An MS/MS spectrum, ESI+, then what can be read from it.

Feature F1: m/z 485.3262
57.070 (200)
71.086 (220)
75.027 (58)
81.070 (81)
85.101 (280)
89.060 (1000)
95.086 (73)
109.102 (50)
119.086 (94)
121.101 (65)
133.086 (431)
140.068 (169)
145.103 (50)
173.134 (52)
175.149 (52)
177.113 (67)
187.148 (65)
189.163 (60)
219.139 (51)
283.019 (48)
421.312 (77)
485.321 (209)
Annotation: Likely formula C30H44O5 ([M+H]+, ion C30H45O5+). tR 377 s.
Peak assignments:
485.321 = C30H45O5+ (precursor)
421.312 = C29H41O2+ (CH2O2 + H2O lost)
219.139 = C14H19O2+
189.163 = C14H21+
187.148 = C14H19+
175.149 = C13H19+
121.101 = C9H13+
119.086 = C9H11+
109.102 = C8H13+
95.086 = C7H11+
85.101 = C6H13+
81.070 = C6H9+
71.086 = C5H11+
57.070 = C4H9+
